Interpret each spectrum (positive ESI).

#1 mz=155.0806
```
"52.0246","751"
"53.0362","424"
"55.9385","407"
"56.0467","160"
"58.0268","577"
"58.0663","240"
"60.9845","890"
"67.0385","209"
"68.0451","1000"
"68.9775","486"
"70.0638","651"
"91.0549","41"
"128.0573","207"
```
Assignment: Ion formula C7H11N2O2+; adduct and structure open. This scan alone may not settle the call. Much of the strong signal is not assigned to this ion. RT 0.4 min.

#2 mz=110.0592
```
"50.0140","434"
"51.0224","282" C4H3+ (loss of C2H5NO)
"53.0013","395" C3HO+ (loss of C3H7N)
"53.0133","260"
"53.0383","350" C4H5+ (loss of C2H3NO)
"53.9372","108"
"53.9961","221" C2NO+ (loss of C4H8)
"54.0352","129" C3H4N+ (loss of C3H4O)
"55.0180","347" C3H3O+ (loss of C3H5N)
"55.9329","1000"
"57.9346","109"
"62.0136","187"
"63.0202","100"
"67.0431","101"
"67.9337","159"
"75.0060","94"
```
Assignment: Ion C6H8NO+, likely [M+H]+ of C6H7NO; structure open. RT 0.5 min.
Structure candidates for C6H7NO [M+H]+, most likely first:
  O-phenylhydroxylamine, NOc1ccccc1 11%
  Vince lactam, O=C1NC2C=CC1C2 8%
  other 81%

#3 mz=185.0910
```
"53.0371","325" C4H5+ (loss of C4H8N2O3)
"53.9982","54" C2NO+ (loss of C6H13NO2)
"56.0485","328" C3H6N+ (loss of C5H7NO3)
"57.0509","166"
"58.0666","153" C3H8N+ (loss of C5H5NO3)
"68.0490","1000" C4H6N+ (loss of C4H7NO3)
"70.0302","178"
"78.0352","117" C5H4N+ (loss of C3H9NO3)
"86.0575","250"
"118.0597","75"
```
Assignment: Tentatively S,R,R-cyclo(Ala, OHPro), CC1N=C(O)C2CC(O)CN2C1=O (C8H12N2O3, [M+H]+). RT 0.5 min.
Structure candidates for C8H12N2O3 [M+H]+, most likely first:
  S,R,R-cyclo(Ala, OHPro), CC1N=C(O)C2CC(O)CN2C1=O 52%
  CN1CC(=O)N2CC(O)CC2C1=O 3%
  other 45%

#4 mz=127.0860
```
"52.9514","46"
"53.0394","206" C4H5+ (loss of C2H6N2O)
"54.0326","1000" C3H4N+ (loss of C3H7NO)
"55.0449","99"
"56.0112","51"
"57.9331","80"
"59.9289","125"
"75.0205","121"
"86.0157","88"
```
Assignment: Ion C6H11N2O+, likely [M+H]+ of C6H10N2O; structure open. RT 0.6 min.
Structure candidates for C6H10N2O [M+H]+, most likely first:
  1-(1,2-dihydropyrimidin-2-yl)ethanol, CC(O)C1N=CC=CN1 14%
  other 86%

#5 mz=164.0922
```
"52.0185","107" C3H2N+ (loss of C4H8N4)
"53.0128","144" C2HN2+ (loss of C5H9N3)
"53.0250","114"
"53.0400","72" C4H5+ (loss of C3H5N5)
"65.0119","240" C3HN2+ (loss of C4H9N3)
"65.0354","51"
"66.0209","1000"
"67.0260","116"
"68.0195","123"
"68.0340","98"
"68.0469","103"
"69.0468","56"
"79.0319","102"
"80.0340","101"
"81.0354","59"
"93.0334","101"
"94.0356","142"
"119.0310","35"
```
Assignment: Ion C7H10N5+, likely [M+H]+ of C7H9N5; structure open. This scan alone may not settle the call. RT 0.6 min.
Structure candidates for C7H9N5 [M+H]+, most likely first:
  6-dimethylaminopurine, CN(C)c1ncnc2nc[nH]c12 41%
  N,N-dimethylpurin-4-amine, CN(C)C12N=CN=CC1=NC=N2 4%
  other 55%

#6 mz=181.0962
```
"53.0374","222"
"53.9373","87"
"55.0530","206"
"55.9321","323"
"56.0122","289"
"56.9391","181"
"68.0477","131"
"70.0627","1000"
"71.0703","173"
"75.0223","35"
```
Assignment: Ion formula C9H13N2O2+; adduct and structure open. This scan alone may not settle the call. Much of the strong signal is not assigned to this ion. RT 0.6 min.

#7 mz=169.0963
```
"52.9376","263"
"55.9335","107"
"65.0391","151" C5H5+ (loss of C3H8N2O2)
"68.0504","132" C4H6N+ (loss of C4H7NO2)
"70.0645","1000" C4H8N+ (loss of C4H5NO2)
"72.9383","42"
"73.9414","310"
"77.0370","117" C6H5+ (loss of C2H8N2O2)
"80.0491","71" C5H6N+ (loss of C3H7NO2)
```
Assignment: Ion C8H13N2O2+, likely [M+H]+ of C8H12N2O2; structure open. This scan alone may not settle the call. RT 0.7 min.

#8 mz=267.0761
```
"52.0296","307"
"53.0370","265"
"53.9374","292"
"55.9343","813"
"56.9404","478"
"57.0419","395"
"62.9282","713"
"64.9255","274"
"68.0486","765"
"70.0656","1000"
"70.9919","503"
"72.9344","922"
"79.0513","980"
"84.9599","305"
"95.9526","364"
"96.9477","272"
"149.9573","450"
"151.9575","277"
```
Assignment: Tentative composition C15H11N2O3+. This scan alone may not settle the call. Much of the strong signal is not assigned to this ion. RT 0.7 min.

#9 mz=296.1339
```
"55.0291","164" C2H3N2+
"57.0311","128"
"66.0224","91"
"71.0110","194"
"71.0585","130" C3H7N2+
"81.0460","142" C4H5N2+
"93.0322","330" C6H5O+
"94.0376","167"
"95.0447","129"
"108.0412","135"
"119.0316","121"
"120.0411","1000"
"121.0492","562"
"122.0594","331" C7H8NO+ (loss of C5H10N4O3)
"132.0365","89"
"149.0657","183"
"162.0725","134"
"164.0897","103"
```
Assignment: Likely N6,N6-Dimethyladenosine, CN(C)c1ncnc2c1ncn2C1OC(CO)C(O)C1O (C12H17N5O4, [M+H]+). RT 0.8 min.
Structure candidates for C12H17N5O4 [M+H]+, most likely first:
  N6,N6-Dimethyladenosine, CN(C)c1ncnc2c1ncn2C1OC(CO)C(O)C1O 75%
  other 25%

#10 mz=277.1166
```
"51.0227","111" C4H3+
"55.0172","113" C3H3O+
"58.0644","235" C3H8N+
"65.0368","155" C5H5+
"66.0411","85"
"68.0482","475" C4H6N+
"69.0522","53"
"77.0374","1000" C6H5+
"78.0455","120"
"79.0521","146"
"81.0303","65"
"84.0428","51" C4H6NO+ (loss of C10H11NO3)
"86.0600","131" C4H8NO+ (loss of C10H9NO3)
"91.0528","428" C7H7+ (loss of C7H10N2O4)
"92.0562","57"
"98.0425","57"
"107.0474","418" C7H7O+ (loss of C7H10N2O3)
"117.0528","51" C5H9O3+ (loss of C9H8N2O)
```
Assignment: [M+H]+ of C14H16N2O4; a weak lead is cyclo(3-Hydroxy-Pro-Tyr), O=C1NC(Cc2ccc(O)cc2)C(=O)N2CC(O)CC12 or something close to it. Likely class: Carboxylic acids and derivatives. RT 0.8 min.
Structure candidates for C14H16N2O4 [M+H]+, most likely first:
  cyclo(3-Hydroxy-Pro-Tyr), O=C1NC(Cc2ccc(O)cc2)C(=O)N2CC(O)CC12 62%
  other 38%

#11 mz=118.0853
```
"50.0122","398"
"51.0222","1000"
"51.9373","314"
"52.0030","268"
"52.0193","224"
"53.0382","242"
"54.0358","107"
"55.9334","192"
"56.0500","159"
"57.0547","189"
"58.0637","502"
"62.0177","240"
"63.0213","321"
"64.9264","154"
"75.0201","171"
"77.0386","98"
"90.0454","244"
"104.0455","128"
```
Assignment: Tentative composition C5H12NO2+. Much of the strong signal is not assigned to this ion. RT 0.9 min.

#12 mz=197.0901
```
"51.0207","307"
"52.0291","90"
"56.0137","76" C2H2NO+ (loss of C7H11NO2)
"56.0482","222" C3H6N+ (loss of C6H7NO3)
"57.0537","106"
"58.0660","421" C3H8N+ (loss of C6H5NO3)
"62.0122","131"
"66.0439","239"
"67.0418","177"
"68.0492","1000" C4H6N+ (loss of C5H7NO3)
"70.9907","101"
"72.9412","86"
"76.0347","197"
"77.0384","238" C6H5+ (loss of C3H8N2O3)
"80.9459","105"
"86.0611","264" C4H8NO+ (loss of C5H5NO2)
"93.0450","139" C5H5N2+ (loss of C4H8O3)
"98.0455","200"
```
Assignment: Ion formula C9H13N2O3+; adduct and structure open. This scan alone may not settle the call. RT 0.9 min.

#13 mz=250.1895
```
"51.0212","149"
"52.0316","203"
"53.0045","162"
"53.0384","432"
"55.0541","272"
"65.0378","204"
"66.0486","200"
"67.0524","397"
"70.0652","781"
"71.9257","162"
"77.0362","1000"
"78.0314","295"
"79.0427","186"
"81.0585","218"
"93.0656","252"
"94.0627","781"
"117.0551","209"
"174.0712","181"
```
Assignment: Fragments with one fitting formula: 70.0652 C4H8N+, 55.0541 C4H7+. RT 0.9 min.

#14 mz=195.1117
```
"51.0237","164" C4H3+ (loss of C6H12N2O2)
"51.9423","53"
"53.0383","308" C4H5+ (loss of C6H10N2O2)
"54.0412","38"
"55.0142","59"
"55.0429","84"
"55.9340","80"
"56.0476","73"
"68.0481","1000" C4H6N+ (loss of C6H9NO2)
"70.0640","744" C4H8N+ (loss of C6H7NO2)
"78.0393","139"
"82.0496","39"
"98.0606","39"
"109.9824","69"
"126.0389","29"
"141.0540","66"
```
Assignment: [M+H]+ of C10H14N2O2; a weak lead is O=C1C2CCCN2C(=O)C2CCCN12 or something close to it. RT 0.9 min.
Structure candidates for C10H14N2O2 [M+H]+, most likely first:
  O=C1C2CCCN2C(=O)C2CCCN12 58%
  C=CCC1NC(=O)C2CCCN2C1=O 4%
  other 38%

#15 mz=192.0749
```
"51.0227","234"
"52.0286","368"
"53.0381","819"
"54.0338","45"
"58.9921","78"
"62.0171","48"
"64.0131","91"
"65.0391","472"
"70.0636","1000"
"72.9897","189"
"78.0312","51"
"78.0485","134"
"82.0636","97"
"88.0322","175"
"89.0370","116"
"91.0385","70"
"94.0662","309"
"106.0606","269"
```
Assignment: Candidate ion formulas, none certain: C9H10N3O2+ (score 0.13, explains 64%). Fragments with one fitting formula: 94.0662 C6H8N+, 70.0636 C4H8N+, 65.0391 C5H5+. RT 1.0 min.

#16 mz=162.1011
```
"51.0223","207" C4H3+ (loss of C5H9N3)
"53.0394","128" C4H5+ (loss of C5H7N3)
"53.0597","29"
"54.0326","1000" C3H4N+ (loss of C6H8N2)
"65.0381","105" C5H5+ (loss of C4H7N3)
"67.0416","95"
"76.0028","42"
"77.0370","80" C6H5+ (loss of C3H7N3)
"78.0326","81" C5H4N+ (loss of C4H8N2)
"79.0428","134"
"80.0488","217" C5H6N+ (loss of C4H6N2)
"81.0429","165" C4H5N2+ (loss of C5H7N)
"90.9031","77"
```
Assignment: Tentative composition C9H12N3+. RT 1.0 min.
Structure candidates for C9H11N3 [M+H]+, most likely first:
  hexane-1,3,6-tricarbonitrile, N#CCCCC(C#N)CCC#N 9%
  3-(4-cyclopropylpyrazol-1-yl)propanenitrile, N#CCCn1cc(C2CC2)cn1 3%
  4-(cyanomethyl)heptanedinitrile, N#CCCC(CC#N)CCC#N 3%
  other 85%

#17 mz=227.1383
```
"53.0388","48" C4H5+ (loss of C7H14N2O3)
"54.0317","48"
"55.0531","27"
"56.0477","28"
"58.0655","165" C3H8N+ (loss of C8H11NO3)
"59.0658","38"
"67.0406","47"
"68.0491","1000" C4H6N+ (loss of C7H13NO3)
"69.0534","167"
"70.0299","23"
"80.0498","92" C5H6N+ (loss of C6H13NO3)
"83.0564","48"
"83.0660","30"
"84.0434","71" C4H6NO+ (loss of C7H13NO2)
"86.0576","151"
"116.0528","21"
"141.0614","28"
```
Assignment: [M+H]+ of C11H18N2O3; a weak lead is cyclo(L-Leu-L-4-Hyp), CC(C)CC1NC(=O)C2CC(O)CN2C1=O or something close to it. Likely class: Carboxylic acids and derivatives. RT 1.0 min.
Structure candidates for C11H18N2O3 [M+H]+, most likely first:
  cyclo(L-Leu-L-4-Hyp), CC(C)CC1NC(=O)C2CC(O)CN2C1=O 22%
  CC(C)CC1NC(=O)C2C(O)CCN2C1=O 6%
  CCC(C)C1NC(=O)C2CC(O)CN2C1=O 4%
  CCC(C)C1NC(=O)C2C(O)CCN2C1=O 4%
  other 64%

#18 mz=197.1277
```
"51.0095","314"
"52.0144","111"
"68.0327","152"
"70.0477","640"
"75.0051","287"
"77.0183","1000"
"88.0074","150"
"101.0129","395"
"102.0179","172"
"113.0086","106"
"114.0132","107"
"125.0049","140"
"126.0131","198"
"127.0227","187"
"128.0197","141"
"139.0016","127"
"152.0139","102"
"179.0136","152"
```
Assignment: Tentative composition C10H17N2O2+. This scan alone may not settle the call. Much of the strong signal is not assigned to this ion. RT 1.1 min.

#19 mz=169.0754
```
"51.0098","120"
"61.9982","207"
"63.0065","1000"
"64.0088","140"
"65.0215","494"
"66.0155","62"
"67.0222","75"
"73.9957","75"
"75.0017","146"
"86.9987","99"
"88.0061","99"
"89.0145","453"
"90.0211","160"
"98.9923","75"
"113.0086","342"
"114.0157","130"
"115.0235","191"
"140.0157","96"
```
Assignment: Ion formula C11H9N2+; adduct and structure open. This scan alone may not settle the call. Much of the strong signal is not assigned to this ion. RT 1.1 min.

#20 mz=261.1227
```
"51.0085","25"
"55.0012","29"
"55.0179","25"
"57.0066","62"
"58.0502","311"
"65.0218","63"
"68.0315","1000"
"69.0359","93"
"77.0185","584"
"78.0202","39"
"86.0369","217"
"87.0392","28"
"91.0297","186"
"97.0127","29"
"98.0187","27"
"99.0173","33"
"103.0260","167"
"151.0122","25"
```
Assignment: Tentative composition C14H17N2O3+. This scan alone may not settle the call. Much of the strong signal is not assigned to this ion. RT 1.1 min.

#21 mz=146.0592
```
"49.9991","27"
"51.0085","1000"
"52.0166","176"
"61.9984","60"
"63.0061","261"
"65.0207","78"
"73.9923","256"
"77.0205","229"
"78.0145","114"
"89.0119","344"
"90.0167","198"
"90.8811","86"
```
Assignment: Tentative composition C9H8NO+. This scan alone may not settle the call. Much of the strong signal is not assigned to this ion. RT 1.1 min.

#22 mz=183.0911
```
"51.0221","160" C4H3+ (loss of C8H8N2)
"63.0220","1000" C5H3+ (loss of C7H8N2)
"65.0374","425" C5H5+ (loss of C7H6N2)
"75.0218","148"
"77.0366","219"
"78.0435","67"
"88.0292","88"
"89.0374","669" C7H5+ (loss of C5H6N2)
"90.0417","182"
"113.0374","438" C9H5+ (loss of C3H6N2)
"114.0446","192"
"115.0531","490" C9H7+ (loss of C3H4N2)
"116.0555","143"
"127.0530","170" C10H7+ (loss of C2H4N2)
"128.0462","106"
"139.0529","82" C11H7+ (loss of CH4N2)
"140.0472","202"
"141.0539","110"
```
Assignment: Tentatively Harman, Cc1nccc2c1[nH]c1ccccc12 (C12H10N2, [M+H]+). RT 1.2 min.
Structure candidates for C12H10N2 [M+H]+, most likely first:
  Harman, Cc1nccc2c1[nH]c1ccccc12 53%
  Marinoquinoline A, Cc1nc2ccccc2c2cc[nH]c12 3%
  other 44%

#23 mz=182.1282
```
"51.0208","213"
"54.0340","279" C3H4N+ (loss of C6H12N2O)
"56.0477","144" C3H6N+ (loss of C6H10N2O)
"57.0452","130" C2H5N2+ (loss of C7H11NO)
"62.0144","166"
"63.0231","499" C5H3+ (loss of C4H13N3O)
"65.0369","347" C5H5+ (loss of C4H11N3O)
"66.0406","114"
"68.0481","391" C4H6N+ (loss of C5H10N2O)
"74.0177","113"
"75.0220","124"
"77.0383","219" C6H5+ (loss of C3H11N3O)
"88.0294","235"
"89.0382","689" C7H5+ (loss of C2H11N3O)
"113.0382","418"
"114.0425","203"
"115.0528","1000"
"140.0511","147"
```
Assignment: Tentative composition C9H16N3O+. RT 1.2 min.

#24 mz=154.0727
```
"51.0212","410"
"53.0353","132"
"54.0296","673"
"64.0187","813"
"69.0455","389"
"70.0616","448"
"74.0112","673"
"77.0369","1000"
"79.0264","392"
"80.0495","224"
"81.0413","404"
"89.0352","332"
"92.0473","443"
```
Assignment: Tentative composition C5H8N5O+. Much of the strong signal is not assigned to this ion. RT 1.2 min.

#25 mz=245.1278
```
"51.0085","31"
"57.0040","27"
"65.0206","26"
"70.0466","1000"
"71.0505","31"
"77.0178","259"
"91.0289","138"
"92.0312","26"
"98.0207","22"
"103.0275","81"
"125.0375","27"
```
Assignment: Tentative composition C14H17N2O2+. This scan alone may not settle the call. Much of the strong signal is not assigned to this ion. RT 1.3 min.

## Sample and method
Sample origin: Antarctic bacteria
Mass spectrometer: Agilent QTOF
Data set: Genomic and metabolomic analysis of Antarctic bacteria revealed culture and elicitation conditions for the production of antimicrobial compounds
